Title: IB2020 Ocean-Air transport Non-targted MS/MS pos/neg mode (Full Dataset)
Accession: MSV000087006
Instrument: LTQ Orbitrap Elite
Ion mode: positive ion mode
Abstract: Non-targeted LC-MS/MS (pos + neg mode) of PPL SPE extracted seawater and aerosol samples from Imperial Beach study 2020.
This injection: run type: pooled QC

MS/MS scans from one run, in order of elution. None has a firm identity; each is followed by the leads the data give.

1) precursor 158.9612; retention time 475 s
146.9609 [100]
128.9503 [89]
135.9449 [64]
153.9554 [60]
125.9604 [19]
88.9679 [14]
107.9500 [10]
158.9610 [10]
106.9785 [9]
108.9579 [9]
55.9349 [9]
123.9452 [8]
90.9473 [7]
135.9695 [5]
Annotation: Reads as inorganic or metal-containing ion.

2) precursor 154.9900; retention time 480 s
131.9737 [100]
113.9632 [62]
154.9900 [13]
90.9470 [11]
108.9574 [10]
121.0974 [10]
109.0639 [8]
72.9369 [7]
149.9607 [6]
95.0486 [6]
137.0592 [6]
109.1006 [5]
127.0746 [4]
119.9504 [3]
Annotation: Reads as inorganic or metal-containing ion.

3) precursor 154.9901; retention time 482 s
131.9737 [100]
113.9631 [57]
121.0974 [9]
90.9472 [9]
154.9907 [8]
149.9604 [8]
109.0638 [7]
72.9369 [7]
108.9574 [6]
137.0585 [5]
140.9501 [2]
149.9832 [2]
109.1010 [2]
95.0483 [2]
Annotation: Reads as inorganic or metal-containing ion.

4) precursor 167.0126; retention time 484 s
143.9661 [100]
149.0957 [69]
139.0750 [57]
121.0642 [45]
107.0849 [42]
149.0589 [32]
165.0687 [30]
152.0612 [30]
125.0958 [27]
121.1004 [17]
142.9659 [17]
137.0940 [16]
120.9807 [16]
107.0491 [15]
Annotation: Reads as inorganic or metal-containing ion. A better scan would help confirm this.

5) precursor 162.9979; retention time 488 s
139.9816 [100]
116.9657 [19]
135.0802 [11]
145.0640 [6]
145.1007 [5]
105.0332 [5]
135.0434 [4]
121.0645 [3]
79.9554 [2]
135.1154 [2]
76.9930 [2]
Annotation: Reads as inorganic or metal-containing ion.

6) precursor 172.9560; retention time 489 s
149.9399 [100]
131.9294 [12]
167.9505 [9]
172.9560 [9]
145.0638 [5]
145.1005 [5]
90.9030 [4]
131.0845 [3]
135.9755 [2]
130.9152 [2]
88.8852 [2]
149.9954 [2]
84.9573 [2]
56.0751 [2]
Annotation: Reads as inorganic or metal-containing ion.

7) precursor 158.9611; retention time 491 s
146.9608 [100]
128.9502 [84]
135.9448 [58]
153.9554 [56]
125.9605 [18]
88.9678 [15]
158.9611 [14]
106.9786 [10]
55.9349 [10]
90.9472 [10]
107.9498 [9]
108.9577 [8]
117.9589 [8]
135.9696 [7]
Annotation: Reads as inorganic or metal-containing ion.

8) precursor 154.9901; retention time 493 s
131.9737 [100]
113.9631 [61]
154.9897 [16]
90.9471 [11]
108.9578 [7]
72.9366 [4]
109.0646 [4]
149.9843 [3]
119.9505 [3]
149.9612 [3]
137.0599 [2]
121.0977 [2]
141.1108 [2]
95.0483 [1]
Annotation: Reads as inorganic or metal-containing ion.

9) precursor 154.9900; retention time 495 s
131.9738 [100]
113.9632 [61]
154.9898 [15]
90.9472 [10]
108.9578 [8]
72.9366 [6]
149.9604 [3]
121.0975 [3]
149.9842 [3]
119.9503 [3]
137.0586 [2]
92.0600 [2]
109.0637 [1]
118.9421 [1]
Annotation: Reads as inorganic or metal-containing ion.

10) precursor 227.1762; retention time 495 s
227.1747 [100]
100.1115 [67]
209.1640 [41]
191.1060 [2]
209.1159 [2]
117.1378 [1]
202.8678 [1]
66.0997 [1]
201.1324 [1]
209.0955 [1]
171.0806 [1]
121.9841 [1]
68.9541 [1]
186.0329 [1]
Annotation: Tentatively 1,8-diazacyclotetradecane-2,7-dione, O=C1CCCCC(=O)NCCCCCCN1 (C12H22N2O2, [M+H]+).
Peak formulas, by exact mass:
  m/z 100.1115 C6H14N+ (C6H9NO2 lost)
  m/z 209.1640 C12H21N2O+ (H2O lost)
  m/z 227.1747 precursor
Candidates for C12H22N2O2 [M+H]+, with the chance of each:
  1,8-diazacyclotetradecane-2,7-dione, O=C1CCCCC(=O)NCCCCCCN1 (63%)
  something else (37%)

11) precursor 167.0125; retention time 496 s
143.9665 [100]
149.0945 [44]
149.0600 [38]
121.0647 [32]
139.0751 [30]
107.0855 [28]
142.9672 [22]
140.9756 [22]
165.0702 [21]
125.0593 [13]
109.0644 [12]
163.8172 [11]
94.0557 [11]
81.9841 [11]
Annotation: Reads as inorganic or metal-containing ion. A better scan would help confirm this.

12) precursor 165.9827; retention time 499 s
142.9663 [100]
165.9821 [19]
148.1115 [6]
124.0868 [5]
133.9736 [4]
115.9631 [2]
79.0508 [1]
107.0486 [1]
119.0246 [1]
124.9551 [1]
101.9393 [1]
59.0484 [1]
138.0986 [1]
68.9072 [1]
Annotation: Reads as inorganic or metal-containing ion. A better scan would help confirm this.

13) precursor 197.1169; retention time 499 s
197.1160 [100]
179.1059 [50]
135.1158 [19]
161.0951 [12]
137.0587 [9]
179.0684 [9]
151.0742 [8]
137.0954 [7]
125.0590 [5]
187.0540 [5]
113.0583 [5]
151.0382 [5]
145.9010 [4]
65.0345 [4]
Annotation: [M+H]+ of C11H16O3; probably Loliolide, CC1(C)CC(O)CC2(C)OC(=O)C=C12 or a near isomer. Likely class: Benzofurans.
Peak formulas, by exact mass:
  m/z 113.0583 C6H9O2+ (C5H8O lost)
  m/z 125.0590 C7H9O2+ (C4H8O lost)
  m/z 135.1158 C10H15+ (CH2O3 lost)
  m/z 137.0587 C8H9O2+ (C3H8O lost)
  m/z 137.0954 C9H13O+ (C2H4O2 lost)
  m/z 151.0742 C9H11O2+ (C2H6O lost)
  m/z 161.0951 C11H13O+ (2 H2O lost)
  m/z 179.1059 C11H15O2+ (H2O lost)
  m/z 197.1160 precursor
Candidates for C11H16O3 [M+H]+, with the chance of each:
  Loliolide, CC1(C)CC(O)CC2(C)OC(=O)C=C12 (41%)
  something else (59%)

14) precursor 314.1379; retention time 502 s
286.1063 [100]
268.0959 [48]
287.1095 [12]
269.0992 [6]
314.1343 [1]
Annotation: [M+H]+ of C18H19NO4, probably Coumarin 314, CCOC(=O)c1cc2cc3c4c(c2oc1=O)CCCN4CCC3.
Peak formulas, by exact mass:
  m/z 268.0959 C16H14NO3+ (C2H6O lost)
  m/z 286.1063 C16H16NO4+ (C2H4 lost)
  m/z 314.1343 precursor
Candidates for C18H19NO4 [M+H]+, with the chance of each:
  Coumarin 314, CCOC(=O)c1cc2cc3c4c(c2oc1=O)CCCN4CCC3 (86%)
  something else (14%)

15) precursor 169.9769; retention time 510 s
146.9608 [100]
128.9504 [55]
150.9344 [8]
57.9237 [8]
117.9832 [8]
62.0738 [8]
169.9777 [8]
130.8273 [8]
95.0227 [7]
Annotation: Reads as inorganic or metal-containing ion. A better scan would help confirm this.
